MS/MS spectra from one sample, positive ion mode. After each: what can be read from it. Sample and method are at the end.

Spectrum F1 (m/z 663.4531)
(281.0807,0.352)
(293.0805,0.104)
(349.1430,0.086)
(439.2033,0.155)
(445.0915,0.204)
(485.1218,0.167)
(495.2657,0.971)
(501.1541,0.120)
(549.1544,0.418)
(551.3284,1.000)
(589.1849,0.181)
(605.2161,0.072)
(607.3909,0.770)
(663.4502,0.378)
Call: Precursor loses C4H8 to 607.3909. Likely Tris(2,4-di-tert-butylphenyl)phosphate, CC(C)(C)c1ccc(OP(=O)(Oc2ccc(C(C)(C)C)cc2C(C)(C)C)Oc2ccc(C(C)(C)C)cc2C(C)(C)C)c(C(C)(C)C)c1 (C42H63O4P, [M+H]+). Class: Organic phosphoric acids and derivatives. Eluted at 8.3 min.
Ranked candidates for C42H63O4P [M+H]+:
  Tris(2,4-di-tert-butylphenyl)phosphate, CC(C)(C)c1ccc(OP(=O)(Oc2ccc(C(C)(C)C)cc2C(C)(C)C)Oc2ccc(C(C)(C)C)cc2C(C)(C)C)c(C(C)(C)C)c1, p=88%
  not listed, p=12%

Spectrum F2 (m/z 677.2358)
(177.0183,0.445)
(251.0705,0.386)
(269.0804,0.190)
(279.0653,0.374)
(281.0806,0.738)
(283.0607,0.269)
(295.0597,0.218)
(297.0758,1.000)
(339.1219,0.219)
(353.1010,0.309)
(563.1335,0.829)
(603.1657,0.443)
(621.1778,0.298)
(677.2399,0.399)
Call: Ranked ion formulas (unconfirmed): C40H37O10+, score 0.54; C28H41N2O17+, score 0.23; C38H38NaO10+, score 0.09. If right, neutral C40H36O10, [M+H]+. Eluted at 8.3 min.

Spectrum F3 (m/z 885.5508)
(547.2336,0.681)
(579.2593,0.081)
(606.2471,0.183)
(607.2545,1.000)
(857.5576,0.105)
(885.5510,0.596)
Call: Precursor loses CO to 857.5576. Tentatively Pheophytin-b, C=Cc1c(C)c2cc3nc(c4c5[nH]c(cc6nc(cc1[nH]2)C(C=O)=C6CC)c(C)c5C(=O)C4C(=O)OC)C(CCC(=O)OCC=C(C)CCCC(C)CCCC(C)CCCC(C)C)C3C or a related isomer (C55H72N4O6, [M+H]+). Eluted at 8.4 min.
Ranked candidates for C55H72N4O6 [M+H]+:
  Pheophytin-b, C=Cc1c(C)c2cc3nc(c4c5[nH]c(cc6nc(cc1[nH]2)C(C=O)=C6CC)c(C)c5C(=O)C4C(=O)OC)C(CCC(=O)OCC=C(C)CCCC(C)CCCC(C)CCCC(C)C)C3C, p=67%
  not listed, p=33%

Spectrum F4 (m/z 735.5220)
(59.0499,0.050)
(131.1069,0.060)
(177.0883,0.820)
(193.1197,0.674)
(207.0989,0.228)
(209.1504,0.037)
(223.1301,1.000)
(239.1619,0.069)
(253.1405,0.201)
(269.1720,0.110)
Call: Ranked ion formulas (unconfirmed): C37H76NaO12+, score 0.16. Eluted at 8.3 min.

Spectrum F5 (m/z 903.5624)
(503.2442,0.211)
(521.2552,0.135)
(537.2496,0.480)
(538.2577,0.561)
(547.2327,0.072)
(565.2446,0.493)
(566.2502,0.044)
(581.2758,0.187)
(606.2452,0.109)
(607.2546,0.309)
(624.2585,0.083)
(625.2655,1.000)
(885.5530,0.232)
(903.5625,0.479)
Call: Precursor loses H2O to 885.5530. Tentatively C=Cc1c(C)c2cc3nc(c4c5nc(cc6[nH]c(cc1[nH]2)c(C)c6CC)C(C)=C5C(=O)OC4(O)C(=O)OC)C(CCC(=O)OCC=C(C)CCCC(C)CCCC(C)CCCC(C)C)C3C or a related isomer (C55H74N4O7, [M+H]+). Eluted at 8.3 min.
Ranked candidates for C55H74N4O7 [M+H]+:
  C=Cc1c(C)c2cc3nc(c4c5nc(cc6[nH]c(cc1[nH]2)c(C)c6CC)C(C)=C5C(=O)OC4(O)C(=O)OC)C(CCC(=O)OCC=C(C)CCCC(C)CCCC(C)CCCC(C)C)C3C, p=63%
  not listed, p=37%

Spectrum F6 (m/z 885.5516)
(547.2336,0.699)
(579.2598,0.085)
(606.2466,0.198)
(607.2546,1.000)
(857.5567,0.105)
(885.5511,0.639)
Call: Precursor loses CO to 857.5567. Tentatively Pheophytin-b, C=Cc1c(C)c2cc3nc(c4c5[nH]c(cc6nc(cc1[nH]2)C(C=O)=C6CC)c(C)c5C(=O)C4C(=O)OC)C(CCC(=O)OCC=C(C)CCCC(C)CCCC(C)CCCC(C)C)C3C or a related isomer (C55H72N4O6, [M+H]+). Eluted at 8.2 min.
Ranked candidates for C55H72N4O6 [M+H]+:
  Pheophytin-b, C=Cc1c(C)c2cc3nc(c4c5[nH]c(cc6nc(cc1[nH]2)C(C=O)=C6CC)c(C)c5C(=O)C4C(=O)OC)C(CCC(=O)OCC=C(C)CCCC(C)CCCC(C)CCCC(C)C)C3C, p=67%
  not listed, p=33%

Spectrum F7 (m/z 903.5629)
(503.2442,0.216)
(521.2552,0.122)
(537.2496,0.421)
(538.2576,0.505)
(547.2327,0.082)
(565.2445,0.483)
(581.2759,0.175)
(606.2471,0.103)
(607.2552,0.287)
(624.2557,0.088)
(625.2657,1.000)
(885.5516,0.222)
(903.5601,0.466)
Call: Precursor loses H2O to 885.5516. Tentatively C=Cc1c(C)c2cc3nc(c4c5nc(cc6[nH]c(cc1[nH]2)c(C)c6CC)C(C)=C5C(=O)OC4(O)C(=O)OC)C(CCC(=O)OCC=C(C)CCCC(C)CCCC(C)CCCC(C)C)C3C or a related isomer (C55H74N4O7, [M+H]+). Eluted at 8.4 min.
Ranked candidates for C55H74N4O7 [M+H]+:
  C=Cc1c(C)c2cc3nc(c4c5nc(cc6[nH]c(cc1[nH]2)c(C)c6CC)C(C)=C5C(=O)OC4(O)C(=O)OC)C(CCC(=O)OCC=C(C)CCCC(C)CCCC(C)CCCC(C)C)C3C, p=63%
  not listed, p=37%

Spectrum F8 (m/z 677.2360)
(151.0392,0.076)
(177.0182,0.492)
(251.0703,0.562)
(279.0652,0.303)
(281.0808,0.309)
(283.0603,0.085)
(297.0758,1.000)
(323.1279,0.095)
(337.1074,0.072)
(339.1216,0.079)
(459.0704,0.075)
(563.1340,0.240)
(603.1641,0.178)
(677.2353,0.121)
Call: Ranked ion formulas (unconfirmed): C33H42O13P+, score 0.08. Eluted at 8.3 min.

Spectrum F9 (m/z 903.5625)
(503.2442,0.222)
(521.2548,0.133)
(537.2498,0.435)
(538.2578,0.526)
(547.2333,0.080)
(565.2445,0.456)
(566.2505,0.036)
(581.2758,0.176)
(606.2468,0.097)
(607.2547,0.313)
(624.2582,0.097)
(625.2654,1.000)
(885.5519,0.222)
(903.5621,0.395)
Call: Precursor loses H2O to 885.5519. Tentatively C=Cc1c(C)c2cc3nc(c4c5nc(cc6[nH]c(cc1[nH]2)c(C)c6CC)C(C)=C5C(=O)OC4(O)C(=O)OC)C(CCC(=O)OCC=C(C)CCCC(C)CCCC(C)CCCC(C)C)C3C or a related isomer (C55H74N4O7, [M+H]+). Eluted at 8.4 min.
Ranked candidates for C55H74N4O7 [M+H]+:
  C=Cc1c(C)c2cc3nc(c4c5nc(cc6[nH]c(cc1[nH]2)c(C)c6CC)C(C)=C5C(=O)OC4(O)C(=O)OC)C(CCC(=O)OCC=C(C)CCCC(C)CCCC(C)CCCC(C)C)C3C, p=63%
  not listed, p=37%

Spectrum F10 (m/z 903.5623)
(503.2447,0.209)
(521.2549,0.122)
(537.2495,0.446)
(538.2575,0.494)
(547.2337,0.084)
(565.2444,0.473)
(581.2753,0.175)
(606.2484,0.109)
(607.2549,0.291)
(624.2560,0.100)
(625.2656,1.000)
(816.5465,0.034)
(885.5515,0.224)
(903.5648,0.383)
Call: Precursor loses H2O to 885.5515. Tentatively C=Cc1c(C)c2cc3nc(c4c5nc(cc6[nH]c(cc1[nH]2)c(C)c6CC)C(C)=C5C(=O)OC4(O)C(=O)OC)C(CCC(=O)OCC=C(C)CCCC(C)CCCC(C)CCCC(C)C)C3C or a related isomer (C55H74N4O7, [M+H]+). Class: Tetrapyrroles and derivatives. Eluted at 8.2 min.
Ranked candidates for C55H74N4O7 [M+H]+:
  C=Cc1c(C)c2cc3nc(c4c5nc(cc6[nH]c(cc1[nH]2)c(C)c6CC)C(C)=C5C(=O)OC4(O)C(=O)OC)C(CCC(=O)OCC=C(C)CCCC(C)CCCC(C)CCCC(C)C)C3C, p=63%
  not listed, p=37%

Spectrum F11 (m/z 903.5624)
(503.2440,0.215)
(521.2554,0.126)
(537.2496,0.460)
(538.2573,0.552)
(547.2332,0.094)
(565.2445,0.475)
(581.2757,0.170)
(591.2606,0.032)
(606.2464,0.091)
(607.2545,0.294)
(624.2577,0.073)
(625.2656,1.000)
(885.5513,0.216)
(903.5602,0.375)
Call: Precursor loses H2O to 885.5513. Tentatively C=Cc1c(C)c2cc3nc(c4c5nc(cc6[nH]c(cc1[nH]2)c(C)c6CC)C(C)=C5C(=O)OC4(O)C(=O)OC)C(CCC(=O)OCC=C(C)CCCC(C)CCCC(C)CCCC(C)C)C3C or a related isomer (C55H74N4O7, [M+H]+). Eluted at 8.4 min.
Ranked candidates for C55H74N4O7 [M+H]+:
  C=Cc1c(C)c2cc3nc(c4c5nc(cc6[nH]c(cc1[nH]2)c(C)c6CC)C(C)=C5C(=O)OC4(O)C(=O)OC)C(CCC(=O)OCC=C(C)CCCC(C)CCCC(C)CCCC(C)C)C3C, p=63%
  not listed, p=37%

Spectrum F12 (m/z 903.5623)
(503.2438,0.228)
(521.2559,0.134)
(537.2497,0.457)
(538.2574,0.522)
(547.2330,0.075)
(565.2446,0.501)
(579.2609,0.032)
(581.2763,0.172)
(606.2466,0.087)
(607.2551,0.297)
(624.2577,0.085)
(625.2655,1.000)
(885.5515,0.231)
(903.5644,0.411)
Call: Precursor loses H2O to 885.5515. Tentatively C=Cc1c(C)c2cc3nc(c4c5nc(cc6[nH]c(cc1[nH]2)c(C)c6CC)C(C)=C5C(=O)OC4(O)C(=O)OC)C(CCC(=O)OCC=C(C)CCCC(C)CCCC(C)CCCC(C)C)C3C or a related isomer (C55H74N4O7, [M+H]+). Class: Tetrapyrroles and derivatives. Eluted at 8.3 min.
Ranked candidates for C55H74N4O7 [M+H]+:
  C=Cc1c(C)c2cc3nc(c4c5nc(cc6[nH]c(cc1[nH]2)c(C)c6CC)C(C)=C5C(=O)OC4(O)C(=O)OC)C(CCC(=O)OCC=C(C)CCCC(C)CCCC(C)CCCC(C)C)C3C, p=63%
  not listed, p=37%

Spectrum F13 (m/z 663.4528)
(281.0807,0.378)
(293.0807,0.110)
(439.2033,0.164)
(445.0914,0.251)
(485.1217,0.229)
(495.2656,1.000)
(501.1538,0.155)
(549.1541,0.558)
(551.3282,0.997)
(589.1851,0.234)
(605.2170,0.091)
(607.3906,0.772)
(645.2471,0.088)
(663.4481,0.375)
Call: Precursor loses C4H8 to 607.3906. Tentatively Tris(2,4-di-tert-butylphenyl)phosphate, CC(C)(C)c1ccc(OP(=O)(Oc2ccc(C(C)(C)C)cc2C(C)(C)C)Oc2ccc(C(C)(C)C)cc2C(C)(C)C)c(C(C)(C)C)c1 or a related isomer (C42H63O4P, [M+H]+). Class: Organic phosphoric acids and derivatives. Eluted at 8.3 min.
Ranked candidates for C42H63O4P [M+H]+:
  Tris(2,4-di-tert-butylphenyl)phosphate, CC(C)(C)c1ccc(OP(=O)(Oc2ccc(C(C)(C)C)cc2C(C)(C)C)Oc2ccc(C(C)(C)C)cc2C(C)(C)C)c(C(C)(C)C)c1, p=43%
  not listed, p=57%

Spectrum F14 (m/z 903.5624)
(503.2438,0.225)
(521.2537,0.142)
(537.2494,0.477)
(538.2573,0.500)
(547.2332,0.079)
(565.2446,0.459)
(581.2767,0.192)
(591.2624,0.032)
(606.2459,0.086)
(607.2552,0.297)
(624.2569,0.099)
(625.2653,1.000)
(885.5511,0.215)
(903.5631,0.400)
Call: Precursor loses H2O to 885.5511. Tentatively C=Cc1c(C)c2cc3nc(c4c5nc(cc6[nH]c(cc1[nH]2)c(C)c6CC)C(C)=C5C(=O)OC4(O)C(=O)OC)C(CCC(=O)OCC=C(C)CCCC(C)CCCC(C)CCCC(C)C)C3C or a related isomer (C55H74N4O7, [M+H]+). Class: Tetrapyrroles and derivatives. Eluted at 8.3 min.
Ranked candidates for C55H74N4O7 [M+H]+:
  C=Cc1c(C)c2cc3nc(c4c5nc(cc6[nH]c(cc1[nH]2)c(C)c6CC)C(C)=C5C(=O)OC4(O)C(=O)OC)C(CCC(=O)OCC=C(C)CCCC(C)CCCC(C)CCCC(C)C)C3C, p=63%
  not listed, p=37%

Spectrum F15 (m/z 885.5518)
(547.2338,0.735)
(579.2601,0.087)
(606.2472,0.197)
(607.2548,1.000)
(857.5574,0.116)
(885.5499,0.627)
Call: Precursor loses CO to 857.5574. Tentatively Pheophytin-b, C=Cc1c(C)c2cc3nc(c4c5[nH]c(cc6nc(cc1[nH]2)C(C=O)=C6CC)c(C)c5C(=O)C4C(=O)OC)C(CCC(=O)OCC=C(C)CCCC(C)CCCC(C)CCCC(C)C)C3C or a related isomer (C55H72N4O6, [M+H]+). Eluted at 8.4 min.
Ranked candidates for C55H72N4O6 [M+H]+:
  Pheophytin-b, C=Cc1c(C)c2cc3nc(c4c5[nH]c(cc6nc(cc1[nH]2)C(C=O)=C6CC)c(C)c5C(=O)C4C(=O)OC)C(CCC(=O)OCC=C(C)CCCC(C)CCCC(C)CCCC(C)C)C3C, p=67%
  not listed, p=33%

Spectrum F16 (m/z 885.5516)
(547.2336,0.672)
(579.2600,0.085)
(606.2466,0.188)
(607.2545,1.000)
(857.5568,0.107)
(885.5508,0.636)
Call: Precursor loses CO to 857.5568. Tentatively Pheophytin-b, C=Cc1c(C)c2cc3nc(c4c5[nH]c(cc6nc(cc1[nH]2)C(C=O)=C6CC)c(C)c5C(=O)C4C(=O)OC)C(CCC(=O)OCC=C(C)CCCC(C)CCCC(C)CCCC(C)C)C3C or a related isomer (C55H72N4O6, [M+H]+). Eluted at 8.3 min.
Ranked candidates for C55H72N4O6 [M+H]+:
  Pheophytin-b, C=Cc1c(C)c2cc3nc(c4c5[nH]c(cc6nc(cc1[nH]2)C(C=O)=C6CC)c(C)c5C(=O)C4C(=O)OC)C(CCC(=O)OCC=C(C)CCCC(C)CCCC(C)CCCC(C)C)C3C, p=67%
  not listed, p=33%

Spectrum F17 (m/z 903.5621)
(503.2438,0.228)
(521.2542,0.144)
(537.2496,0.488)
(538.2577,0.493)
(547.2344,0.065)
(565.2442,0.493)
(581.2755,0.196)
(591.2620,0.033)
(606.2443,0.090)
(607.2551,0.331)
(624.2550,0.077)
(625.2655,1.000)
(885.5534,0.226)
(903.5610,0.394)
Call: Precursor loses H2O to 885.5534. Tentatively C=Cc1c(C)c2cc3nc(c4c5nc(cc6[nH]c(cc1[nH]2)c(C)c6CC)C(C)=C5C(=O)OC4(O)C(=O)OC)C(CCC(=O)OCC=C(C)CCCC(C)CCCC(C)CCCC(C)C)C3C or a related isomer (C55H74N4O7, [M+H]+). Eluted at 8.4 min.
Ranked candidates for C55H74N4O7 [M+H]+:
  C=Cc1c(C)c2cc3nc(c4c5nc(cc6[nH]c(cc1[nH]2)c(C)c6CC)C(C)=C5C(=O)OC4(O)C(=O)OC)C(CCC(=O)OCC=C(C)CCCC(C)CCCC(C)CCCC(C)C)C3C, p=63%
  not listed, p=37%

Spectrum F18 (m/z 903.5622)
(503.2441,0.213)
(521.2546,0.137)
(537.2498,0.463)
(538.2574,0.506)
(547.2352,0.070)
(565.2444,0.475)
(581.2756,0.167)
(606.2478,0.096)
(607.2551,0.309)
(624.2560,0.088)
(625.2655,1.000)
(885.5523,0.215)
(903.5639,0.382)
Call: Precursor loses H2O to 885.5523. Tentatively C=Cc1c(C)c2cc3nc(c4c5nc(cc6[nH]c(cc1[nH]2)c(C)c6CC)C(C)=C5C(=O)OC4(O)C(=O)OC)C(CCC(=O)OCC=C(C)CCCC(C)CCCC(C)CCCC(C)C)C3C or a related isomer (C55H74N4O7, [M+H]+). Eluted at 8.3 min.
Ranked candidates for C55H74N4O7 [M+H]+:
  C=Cc1c(C)c2cc3nc(c4c5nc(cc6[nH]c(cc1[nH]2)c(C)c6CC)C(C)=C5C(=O)OC4(O)C(=O)OC)C(CCC(=O)OCC=C(C)CCCC(C)CCCC(C)CCCC(C)C)C3C, p=63%
  not listed, p=37%

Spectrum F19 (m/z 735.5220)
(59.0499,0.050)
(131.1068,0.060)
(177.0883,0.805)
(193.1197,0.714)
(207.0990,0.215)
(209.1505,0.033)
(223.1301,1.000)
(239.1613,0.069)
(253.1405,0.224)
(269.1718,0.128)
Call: Best ion formula, uncertain: C37H76NaO12+. This ion alone may not settle the call. Eluted at 8.3 min.

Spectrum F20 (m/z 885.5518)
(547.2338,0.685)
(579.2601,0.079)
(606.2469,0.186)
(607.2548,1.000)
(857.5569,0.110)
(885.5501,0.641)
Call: Precursor loses CO to 857.5569. Tentatively Pheophytin-b, C=Cc1c(C)c2cc3nc(c4c5[nH]c(cc6nc(cc1[nH]2)C(C=O)=C6CC)c(C)c5C(=O)C4C(=O)OC)C(CCC(=O)OCC=C(C)CCCC(C)CCCC(C)CCCC(C)C)C3C or a related isomer (C55H72N4O6, [M+H]+). Class: Tetrapyrroles and derivatives. Eluted at 8.3 min.
Ranked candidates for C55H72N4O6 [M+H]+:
  Pheophytin-b, C=Cc1c(C)c2cc3nc(c4c5[nH]c(cc6nc(cc1[nH]2)C(C=O)=C6CC)c(C)c5C(=O)C4C(=O)OC)C(CCC(=O)OCC=C(C)CCCC(C)CCCC(C)CCCC(C)C)C3C, p=67%
  not listed, p=33%

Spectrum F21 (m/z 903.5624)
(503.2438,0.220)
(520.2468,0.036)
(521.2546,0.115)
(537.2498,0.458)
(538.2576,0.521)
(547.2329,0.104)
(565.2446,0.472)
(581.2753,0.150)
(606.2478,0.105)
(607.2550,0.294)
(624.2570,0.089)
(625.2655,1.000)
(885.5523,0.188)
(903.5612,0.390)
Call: Precursor loses H2O to 885.5523. Tentatively C=Cc1c(C)c2cc3nc(c4c5nc(cc6[nH]c(cc1[nH]2)c(C)c6CC)C(C)=C5C(=O)OC4(O)C(=O)OC)C(CCC(=O)OCC=C(C)CCCC(C)CCCC(C)CCCC(C)C)C3C or a related isomer (C55H74N4O7, [M+H]+). Class: Tetrapyrroles and derivatives. Eluted at 8.3 min.
Ranked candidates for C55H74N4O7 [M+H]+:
  C=Cc1c(C)c2cc3nc(c4c5nc(cc6[nH]c(cc1[nH]2)c(C)c6CC)C(C)=C5C(=O)OC4(O)C(=O)OC)C(CCC(=O)OCC=C(C)CCCC(C)CCCC(C)CCCC(C)C)C3C, p=63%
  not listed, p=37%

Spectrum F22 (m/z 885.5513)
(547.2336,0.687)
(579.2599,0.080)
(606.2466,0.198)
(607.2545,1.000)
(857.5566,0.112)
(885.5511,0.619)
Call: Precursor loses CO to 857.5566. Tentatively Pheophytin-b, C=Cc1c(C)c2cc3nc(c4c5[nH]c(cc6nc(cc1[nH]2)C(C=O)=C6CC)c(C)c5C(=O)C4C(=O)OC)C(CCC(=O)OCC=C(C)CCCC(C)CCCC(C)CCCC(C)C)C3C or a related isomer (C55H72N4O6, [M+H]+). Eluted at 8.2 min.
Ranked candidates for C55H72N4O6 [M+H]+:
  Pheophytin-b, C=Cc1c(C)c2cc3nc(c4c5[nH]c(cc6nc(cc1[nH]2)C(C=O)=C6CC)c(C)c5C(=O)C4C(=O)OC)C(CCC(=O)OCC=C(C)CCCC(C)CCCC(C)CCCC(C)C)C3C, p=67%
  not listed, p=33%

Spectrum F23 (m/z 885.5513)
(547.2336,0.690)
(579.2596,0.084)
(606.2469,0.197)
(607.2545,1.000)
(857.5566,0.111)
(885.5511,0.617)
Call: Precursor loses CO to 857.5566. Tentatively Pheophytin-b, C=Cc1c(C)c2cc3nc(c4c5[nH]c(cc6nc(cc1[nH]2)C(C=O)=C6CC)c(C)c5C(=O)C4C(=O)OC)C(CCC(=O)OCC=C(C)CCCC(C)CCCC(C)CCCC(C)C)C3C or a related isomer (C55H72N4O6, [M+H]+). Eluted at 8.3 min.
Ranked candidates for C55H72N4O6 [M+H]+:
  Pheophytin-b, C=Cc1c(C)c2cc3nc(c4c5[nH]c(cc6nc(cc1[nH]2)C(C=O)=C6CC)c(C)c5C(=O)C4C(=O)OC)C(CCC(=O)OCC=C(C)CCCC(C)CCCC(C)CCCC(C)C)C3C, p=67%
  not listed, p=33%

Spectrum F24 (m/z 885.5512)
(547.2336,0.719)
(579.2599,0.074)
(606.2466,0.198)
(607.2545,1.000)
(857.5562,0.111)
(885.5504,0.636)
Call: Precursor loses CO to 857.5562. Tentatively Pheophytin-b, C=Cc1c(C)c2cc3nc(c4c5[nH]c(cc6nc(cc1[nH]2)C(C=O)=C6CC)c(C)c5C(=O)C4C(=O)OC)C(CCC(=O)OCC=C(C)CCCC(C)CCCC(C)CCCC(C)C)C3C or a related isomer (C55H72N4O6, [M+H]+). Class: Tetrapyrroles and derivatives. Eluted at 8.3 min.
Ranked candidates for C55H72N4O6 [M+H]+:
  Pheophytin-b, C=Cc1c(C)c2cc3nc(c4c5[nH]c(cc6nc(cc1[nH]2)C(C=O)=C6CC)c(C)c5C(=O)C4C(=O)OC)C(CCC(=O)OCC=C(C)CCCC(C)CCCC(C)CCCC(C)C)C3C, p=67%
  not listed, p=33%

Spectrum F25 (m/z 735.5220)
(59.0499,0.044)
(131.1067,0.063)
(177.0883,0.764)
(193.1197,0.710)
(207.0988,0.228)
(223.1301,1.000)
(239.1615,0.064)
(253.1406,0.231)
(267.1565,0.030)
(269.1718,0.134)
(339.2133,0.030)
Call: Best ion formula, uncertain: C37H76NaO12+. This ion alone may not settle the call. Eluted at 8.3 min.

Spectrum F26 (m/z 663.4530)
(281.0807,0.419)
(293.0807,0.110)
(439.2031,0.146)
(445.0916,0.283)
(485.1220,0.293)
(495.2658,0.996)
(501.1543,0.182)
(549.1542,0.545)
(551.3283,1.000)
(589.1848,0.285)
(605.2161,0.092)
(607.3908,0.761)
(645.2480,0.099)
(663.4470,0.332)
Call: Precursor loses C4H8 to 607.3908. Tentatively Tris(2,4-di-tert-butylphenyl)phosphate, CC(C)(C)c1ccc(OP(=O)(Oc2ccc(C(C)(C)C)cc2C(C)(C)C)Oc2ccc(C(C)(C)C)cc2C(C)(C)C)c(C(C)(C)C)c1 or a related isomer (C42H63O4P, [M+H]+). Class: Organic phosphoric acids and derivatives. Eluted at 8.3 min.
Ranked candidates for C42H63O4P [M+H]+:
  Tris(2,4-di-tert-butylphenyl)phosphate, CC(C)(C)c1ccc(OP(=O)(Oc2ccc(C(C)(C)C)cc2C(C)(C)C)Oc2ccc(C(C)(C)C)cc2C(C)(C)C)c(C(C)(C)C)c1, p=43%
  tris(2,5-ditert-butylphenyl) phosphate, CC(C)(C)c1ccc(C(C)(C)C)c(OP(=O)(Oc2cc(C(C)(C)C)ccc2C(C)(C)C)Oc2cc(C(C)(C)C)ccc2C(C)(C)C)c1, p=3%
  not listed, p=54%

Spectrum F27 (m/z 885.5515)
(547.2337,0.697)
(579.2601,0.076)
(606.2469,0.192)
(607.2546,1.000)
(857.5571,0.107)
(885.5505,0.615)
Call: Precursor loses CO to 857.5571. Tentatively Pheophytin-b, C=Cc1c(C)c2cc3nc(c4c5[nH]c(cc6nc(cc1[nH]2)C(C=O)=C6CC)c(C)c5C(=O)C4C(=O)OC)C(CCC(=O)OCC=C(C)CCCC(C)CCCC(C)CCCC(C)C)C3C or a related isomer (C55H72N4O6, [M+H]+). Class: Tetrapyrroles and derivatives. Eluted at 8.3 min.
Ranked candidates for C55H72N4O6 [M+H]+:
  Pheophytin-b, C=Cc1c(C)c2cc3nc(c4c5[nH]c(cc6nc(cc1[nH]2)C(C=O)=C6CC)c(C)c5C(=O)C4C(=O)OC)C(CCC(=O)OCC=C(C)CCCC(C)CCCC(C)CCCC(C)C)C3C, p=67%
  not listed, p=33%

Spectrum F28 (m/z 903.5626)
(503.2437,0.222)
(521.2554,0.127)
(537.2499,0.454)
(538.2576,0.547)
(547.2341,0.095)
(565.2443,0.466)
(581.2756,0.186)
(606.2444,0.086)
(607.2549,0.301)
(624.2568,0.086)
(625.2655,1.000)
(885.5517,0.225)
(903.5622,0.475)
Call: Precursor loses H2O to 885.5517. Tentatively C=Cc1c(C)c2cc3nc(c4c5nc(cc6[nH]c(cc1[nH]2)c(C)c6CC)C(C)=C5C(=O)OC4(O)C(=O)OC)C(CCC(=O)OCC=C(C)CCCC(C)CCCC(C)CCCC(C)C)C3C or a related isomer (C55H74N4O7, [M+H]+). Eluted at 8.4 min.
Ranked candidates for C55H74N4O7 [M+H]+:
  C=Cc1c(C)c2cc3nc(c4c5nc(cc6[nH]c(cc1[nH]2)c(C)c6CC)C(C)=C5C(=O)OC4(O)C(=O)OC)C(CCC(=O)OCC=C(C)CCCC(C)CCCC(C)CCCC(C)C)C3C, p=63%
  not listed, p=37%

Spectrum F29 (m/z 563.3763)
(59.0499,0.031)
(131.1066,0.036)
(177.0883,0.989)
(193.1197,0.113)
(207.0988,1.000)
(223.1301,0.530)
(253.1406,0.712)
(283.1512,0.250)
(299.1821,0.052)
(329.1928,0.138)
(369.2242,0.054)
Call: Ranked ion formulas (unconfirmed): C27H56NaO10+, score 0.34. Eluted at 8.4 min.

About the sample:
Organism or sample type: Glycyrrhiza lepidota
MS platform: Orbitrap Fusion
Setting: botanical garden, adult live plants
Dataset: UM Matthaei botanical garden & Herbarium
